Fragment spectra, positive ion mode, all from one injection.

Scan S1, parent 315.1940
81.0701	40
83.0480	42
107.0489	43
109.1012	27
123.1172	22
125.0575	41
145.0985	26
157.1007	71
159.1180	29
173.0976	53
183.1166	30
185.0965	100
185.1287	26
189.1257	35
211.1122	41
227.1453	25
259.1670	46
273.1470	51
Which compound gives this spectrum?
The ion is C20H27O3+. RT 22.0 min.

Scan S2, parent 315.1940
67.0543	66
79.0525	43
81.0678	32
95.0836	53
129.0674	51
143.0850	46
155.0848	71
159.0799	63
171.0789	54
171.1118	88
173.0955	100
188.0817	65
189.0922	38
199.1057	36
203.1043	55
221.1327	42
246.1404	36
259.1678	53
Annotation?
The ion is C20H27O3+. RT 22.1 min.

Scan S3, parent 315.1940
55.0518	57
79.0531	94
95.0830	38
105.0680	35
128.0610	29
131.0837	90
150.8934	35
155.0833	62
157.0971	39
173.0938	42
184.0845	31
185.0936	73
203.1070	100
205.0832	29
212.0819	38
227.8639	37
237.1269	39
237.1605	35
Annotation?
The ion is C20H27O3+. Some main peaks are unassigned, so the spectrum may be mixed. RT 22.2 min.

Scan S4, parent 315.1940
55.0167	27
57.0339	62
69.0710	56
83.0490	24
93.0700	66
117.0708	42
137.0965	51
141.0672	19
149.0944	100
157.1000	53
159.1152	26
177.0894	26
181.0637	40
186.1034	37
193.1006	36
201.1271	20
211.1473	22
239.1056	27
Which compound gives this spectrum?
The ion is C20H27O3+. RT 22.1 min.

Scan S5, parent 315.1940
56.9422	29
67.0571	26
69.0338	40	C4H5O+
69.0713	99
83.0502	75
97.0650	80	C6H9O+
119.0862	63	C9H11+
121.1017	44
133.1003	100	C10H13+
139.0739	35
142.0767	39
149.0968	39	C10H13O+
157.0992	41
159.0804	63	C11H11O+
167.0866	29	C13H11+
181.0999	31
185.1335	50	C14H17+
189.0901	48	C12H13O2+
What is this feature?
Ion C20H27O3+, likely [M+H]+ of C20H26O3; structure open. (p = 0.73). RT 22.1 min.
Ranked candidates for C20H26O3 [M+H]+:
Jolkinolide A, CC1=C2C(=CC3C4(C)CCCC(C)(C)C4CCC34OC24)OC1=O: 0.20
CC1CC2=CC(=O)CCC2(C=O)C2CCC3(C)C(=O)CCC3C12: 0.04
not listed: 0.76

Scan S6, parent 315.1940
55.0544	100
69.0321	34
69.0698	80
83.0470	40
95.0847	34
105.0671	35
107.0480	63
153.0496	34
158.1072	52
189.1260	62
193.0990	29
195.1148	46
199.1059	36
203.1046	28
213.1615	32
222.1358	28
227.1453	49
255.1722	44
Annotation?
The ion is C20H27O3+. RT 22.0 min.

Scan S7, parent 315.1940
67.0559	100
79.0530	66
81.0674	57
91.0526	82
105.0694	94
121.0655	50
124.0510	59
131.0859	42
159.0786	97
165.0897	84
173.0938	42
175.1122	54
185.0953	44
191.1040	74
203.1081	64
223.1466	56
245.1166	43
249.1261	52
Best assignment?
Ion C20H27O3+, likely [M+H]+ of C20H26O3; structure open. Some main peaks are unassigned, so the spectrum may be mixed. RT 22.2 min.

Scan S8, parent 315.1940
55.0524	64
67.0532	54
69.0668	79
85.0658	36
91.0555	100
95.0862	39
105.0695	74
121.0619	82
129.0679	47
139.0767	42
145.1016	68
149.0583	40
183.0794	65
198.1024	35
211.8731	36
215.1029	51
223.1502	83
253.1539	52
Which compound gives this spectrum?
Best ion formula, uncertain: C20H27O3+. RT 22.1 min.

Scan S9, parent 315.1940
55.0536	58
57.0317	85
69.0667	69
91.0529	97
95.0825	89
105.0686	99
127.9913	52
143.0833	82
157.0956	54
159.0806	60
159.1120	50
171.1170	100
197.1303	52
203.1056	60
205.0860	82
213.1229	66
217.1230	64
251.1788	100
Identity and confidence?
The ion is C20H27O3+. Some main peaks are unassigned, so the spectrum may be mixed. RT 22.2 min.

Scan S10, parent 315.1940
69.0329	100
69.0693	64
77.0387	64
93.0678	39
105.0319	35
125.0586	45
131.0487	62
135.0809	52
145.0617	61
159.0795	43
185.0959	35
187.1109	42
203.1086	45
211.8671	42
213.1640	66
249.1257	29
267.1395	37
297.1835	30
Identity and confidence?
The ion is C20H27O3+. RT 22.2 min.

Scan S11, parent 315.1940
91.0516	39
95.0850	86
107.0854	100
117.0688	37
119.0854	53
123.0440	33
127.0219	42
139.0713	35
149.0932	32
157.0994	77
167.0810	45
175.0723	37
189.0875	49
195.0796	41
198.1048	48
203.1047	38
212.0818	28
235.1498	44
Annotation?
The ion is C20H27O3+. RT 22.1 min.

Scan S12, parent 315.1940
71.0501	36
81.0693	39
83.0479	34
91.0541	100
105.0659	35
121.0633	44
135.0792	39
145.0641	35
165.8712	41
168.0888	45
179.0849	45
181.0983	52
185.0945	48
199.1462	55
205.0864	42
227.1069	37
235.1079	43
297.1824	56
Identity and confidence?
The ion is C20H27O3+. RT 22.0 min.

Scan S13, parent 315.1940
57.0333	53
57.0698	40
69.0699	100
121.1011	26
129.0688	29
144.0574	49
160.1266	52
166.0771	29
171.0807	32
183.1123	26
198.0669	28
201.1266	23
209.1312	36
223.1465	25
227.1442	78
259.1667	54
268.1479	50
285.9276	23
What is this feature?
The ion is C20H27O3+. RT 22.1 min.

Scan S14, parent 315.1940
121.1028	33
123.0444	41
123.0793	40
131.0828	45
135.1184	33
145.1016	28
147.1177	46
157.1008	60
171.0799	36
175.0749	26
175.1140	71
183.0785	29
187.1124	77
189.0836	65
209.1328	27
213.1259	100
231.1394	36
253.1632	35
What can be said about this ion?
Ion C20H27O3+, likely [M+H]+ of C20H26O3; structure open. RT 22.1 min.

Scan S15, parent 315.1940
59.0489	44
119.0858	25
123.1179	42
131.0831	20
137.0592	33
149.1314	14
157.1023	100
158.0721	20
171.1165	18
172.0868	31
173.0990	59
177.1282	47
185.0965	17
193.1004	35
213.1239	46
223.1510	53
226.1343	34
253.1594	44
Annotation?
Best ion formula, uncertain: C20H27O3+. RT 22.2 min.

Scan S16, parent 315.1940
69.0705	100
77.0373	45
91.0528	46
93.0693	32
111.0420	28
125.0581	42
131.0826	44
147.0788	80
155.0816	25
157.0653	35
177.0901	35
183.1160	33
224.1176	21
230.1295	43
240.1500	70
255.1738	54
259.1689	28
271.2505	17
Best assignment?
The ion is C20H27O3+. RT 22.0 min.

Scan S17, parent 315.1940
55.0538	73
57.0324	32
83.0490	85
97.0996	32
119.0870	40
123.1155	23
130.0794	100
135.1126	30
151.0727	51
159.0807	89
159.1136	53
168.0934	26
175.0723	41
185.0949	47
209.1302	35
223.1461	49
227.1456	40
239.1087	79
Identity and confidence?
The ion is C20H27O3+. Some main peaks are unassigned, so the spectrum may be mixed. RT 22.1 min.

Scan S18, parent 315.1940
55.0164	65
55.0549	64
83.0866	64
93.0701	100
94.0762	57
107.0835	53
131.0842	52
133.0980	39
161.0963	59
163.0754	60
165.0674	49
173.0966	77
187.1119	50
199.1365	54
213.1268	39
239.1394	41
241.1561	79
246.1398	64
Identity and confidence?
The ion is C20H27O3+. RT 22.2 min.

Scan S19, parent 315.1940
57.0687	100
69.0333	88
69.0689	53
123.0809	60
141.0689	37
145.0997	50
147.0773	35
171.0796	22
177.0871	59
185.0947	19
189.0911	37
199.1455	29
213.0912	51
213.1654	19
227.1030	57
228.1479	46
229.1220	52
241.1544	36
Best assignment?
The ion is C20H27O3+. RT 22.0 min.

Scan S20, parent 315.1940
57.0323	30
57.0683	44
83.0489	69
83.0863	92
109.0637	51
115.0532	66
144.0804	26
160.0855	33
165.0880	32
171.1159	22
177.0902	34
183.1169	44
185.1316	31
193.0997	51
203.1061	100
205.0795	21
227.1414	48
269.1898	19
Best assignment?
The ion is C20H27O3+. RT 22.1 min.

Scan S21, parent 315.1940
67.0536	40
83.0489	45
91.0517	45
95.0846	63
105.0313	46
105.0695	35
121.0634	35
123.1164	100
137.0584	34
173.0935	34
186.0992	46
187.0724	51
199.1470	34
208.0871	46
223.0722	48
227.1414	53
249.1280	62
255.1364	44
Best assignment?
The ion is C20H27O3+. RT 22.2 min.

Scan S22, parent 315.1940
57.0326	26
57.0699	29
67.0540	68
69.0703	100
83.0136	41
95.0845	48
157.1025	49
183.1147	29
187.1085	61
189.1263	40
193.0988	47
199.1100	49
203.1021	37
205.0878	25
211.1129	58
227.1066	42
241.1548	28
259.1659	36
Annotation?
Ion C20H27O3+, likely [M+H]+ of C20H26O3; structure open. RT 22.0 min.

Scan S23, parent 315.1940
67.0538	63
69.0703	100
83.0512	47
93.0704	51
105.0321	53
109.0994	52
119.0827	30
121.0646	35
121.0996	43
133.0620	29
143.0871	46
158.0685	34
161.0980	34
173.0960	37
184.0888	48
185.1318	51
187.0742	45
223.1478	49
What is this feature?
The ion is C20H27O3+. RT 22.2 min.

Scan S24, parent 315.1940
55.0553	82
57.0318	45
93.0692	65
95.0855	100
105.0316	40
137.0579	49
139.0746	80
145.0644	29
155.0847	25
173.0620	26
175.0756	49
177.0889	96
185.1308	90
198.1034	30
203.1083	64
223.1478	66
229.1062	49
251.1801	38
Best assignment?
The ion is C20H27O3+. RT 22.0 min.

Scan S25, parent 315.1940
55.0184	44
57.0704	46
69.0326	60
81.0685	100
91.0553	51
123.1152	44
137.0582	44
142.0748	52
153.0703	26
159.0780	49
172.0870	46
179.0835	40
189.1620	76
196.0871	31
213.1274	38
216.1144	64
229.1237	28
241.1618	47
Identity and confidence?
Best ion formula, uncertain: C20H27O3+. RT 22.1 min.

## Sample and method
Organism: Sandwithia guyanensis
Acquired on: 6520 Quadrupole Time-of-Flight LC/MS
Preparation in this study: Bark extract fractionated chromatographically; fractions analysed by LC-MS/MS in positive mode on an Agilent 6520 QTOF.
Material: bark
Fraction: F5
Title: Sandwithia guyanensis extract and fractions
Tags: Sandwithia, Euphorbiaceae
